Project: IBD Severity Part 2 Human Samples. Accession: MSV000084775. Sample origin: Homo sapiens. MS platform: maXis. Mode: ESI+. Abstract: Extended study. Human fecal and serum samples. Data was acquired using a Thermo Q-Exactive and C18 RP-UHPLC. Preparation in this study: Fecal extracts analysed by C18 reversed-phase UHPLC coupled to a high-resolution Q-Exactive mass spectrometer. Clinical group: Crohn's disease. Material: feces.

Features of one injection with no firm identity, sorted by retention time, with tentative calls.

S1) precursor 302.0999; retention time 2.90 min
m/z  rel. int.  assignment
94.0663  12  C6H8N+
108.0800  14  C7H10N+
109.0861  9
135.0556  55  C7H7N2O+
136.0751  100  C8H10NO+
137.0808  39
168.0473  92  C8H10NOS+
169.0517  10
252.1176  9
269.1155  8
ID: Tentatively Cc1c[nH]c(CSc2nc3ccc(O)cc3[nH]2)c(C)c1=O (C15H15N3O2S, [M+H]+).
Candidates for C15H15N3O2S [M+H]+, with the chance of each: Cc1c[nH]c(CSc2nc3ccc(O)cc3[nH]2)c(C)c1=O, p=0.54; COc1ccnc(CSc2nc3c(O)cccc3[nH]2)c1C (in silico), p=0.04; not listed, p=0.42

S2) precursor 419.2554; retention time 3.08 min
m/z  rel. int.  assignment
72.0817  55  C4H10N+
74.0593  11  C3H8NO+
98.0616  14
116.0703  100  C5H10NO2+
143.0819  30  C6H11N2O2+
161.0907  51  C6H13N2O3+
171.0758  34  C7H11N2O3+
173.1286  37  C8H17N2O2+
189.0876  27  C7H13N2O4+
270.1441  15  C12H20N3O4+
ID: [M+H]+ of C18H34N4O7; a weak lead is CC(C)CC(NC(=O)C(NC(=O)C(NC(=O)C(N)CO)C(C)O)C(C)C)C(=O)O or something close to it.
Candidates for C18H34N4O7 [M+H]+, with the chance of each: CC(C)CC(NC(=O)C(NC(=O)C(NC(=O)C(N)CO)C(C)O)C(C)C)C(=O)O, p=0.22; CCC(C)C(NC(=O)C(NC(=O)C(NC(=O)C(N)CO)C(C)O)C(C)C)C(=O)O (in silico), p=0.04; not listed, p=0.74

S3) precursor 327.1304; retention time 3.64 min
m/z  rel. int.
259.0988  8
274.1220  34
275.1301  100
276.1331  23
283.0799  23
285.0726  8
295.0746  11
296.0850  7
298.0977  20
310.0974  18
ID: Ion formula C19H20ClN2O+; adduct and structure open. A better scan would help confirm this.

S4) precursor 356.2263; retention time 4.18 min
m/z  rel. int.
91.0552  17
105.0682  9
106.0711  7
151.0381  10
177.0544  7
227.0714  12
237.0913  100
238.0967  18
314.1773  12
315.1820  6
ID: Tentative composition C22H30NO3+. Some main peaks are unassigned, so the spectrum may be mixed.

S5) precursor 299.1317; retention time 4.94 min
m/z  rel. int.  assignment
103.0546  6  C8H7+
105.0711  33  C8H9+
107.0487  100  C7H7O+ (*Cc1cccc(O)c1)
117.0696  6  C9H9+
133.0641  52  C9H9O+
144.0557  6
145.0641  31  C10H9O+
149.0596  6  C9H9O2+
176.9389  6
245.1030  9
ID: [M+H]+ of C18H18O4, probably Enterolactone, O=C1OCC(Cc2cccc(O)c2)C1Cc1cccc(O)c1.
Candidates for C18H18O4 [M+H]+, with the chance of each: Enterolactone, O=C1OCC(Cc2cccc(O)c2)C1Cc1cccc(O)c1, p=0.87; not listed, p=0.13

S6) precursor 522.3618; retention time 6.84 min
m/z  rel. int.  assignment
104.1071  36  C5H14NO+
184.0441  6
184.0732  100
284.1432  6
522.3616  11
ID: Ion formula C26H53NO7P+; adduct and structure open. A better scan would help confirm this.

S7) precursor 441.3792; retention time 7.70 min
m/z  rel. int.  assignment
95.0855  16  C7H11+
107.0842  21  C8H11+
109.1012  20  C8H13+
121.1011  18  C9H13+
149.1335  16  C11H17+
161.1324  14  C12H17+
165.0913  100  C10H13O2+
177.1637  19  C13H21+
203.1783  33  C15H23+
229.1933  12  C17H25+
ID: Tentative composition C30H49O2+. A better scan would help confirm this.
Candidates, with the chance of each: Soyaspongenol C, CC1(C)C=CC2(C)CCC3(C)C(=CCC4C5(C)CCC(O)C(C)(CO)C5CCC43C)C2C1 as [M+H]+, p=0.21; soyasapogenol B, CC1(C)CC(O)C2(C)CCC3(C)C(=CCC4C5(C)CCC(O)C(C)(CO)C5CCC43C)C2C1 as [M+H-H2O]+, p=0.06; not listed, p=0.73

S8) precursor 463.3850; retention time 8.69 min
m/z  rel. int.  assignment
69.0699  11  C5H9+
163.1135  10
165.0909  100  C10H13O2+
166.0950  9
177.0928  8
179.1065  7  C11H15O2+
191.1064  10  C12H15O2+
203.1420  6  C14H19O+
205.1217  14  C13H17O2+
427.3622  8
ID: Ion C29H51O4+, likely [M+H]+ of C29H50O4; structure open. A better scan would help confirm this.
Candidates for C29H50O4 [M+H]+, with the chance of each: Cc1c(C)c2c(c(C)c1O)CCC(C)(CCCC(C)CCCC(C)(O)CCCC(C)(C)O)O2, p=0.20; Cc1c(C)c2c(c(C)c1O)CCC(C)(CCCC(C)CC(O)CC(C)CCCC(C)(C)O)O2, p=0.04; CC1=C(C)C(=O)C(CCC(C)(O)CCCC(C)CCCC(C)CCCC(C)CO)=C(C)C1=O, p=0.03; not listed, p=0.73

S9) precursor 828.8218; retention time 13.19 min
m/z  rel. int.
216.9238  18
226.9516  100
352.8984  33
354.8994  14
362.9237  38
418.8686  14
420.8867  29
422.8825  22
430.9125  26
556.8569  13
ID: Probably not a sample metabolite as such: salt cluster ion, C11H11O22ClNa13+.
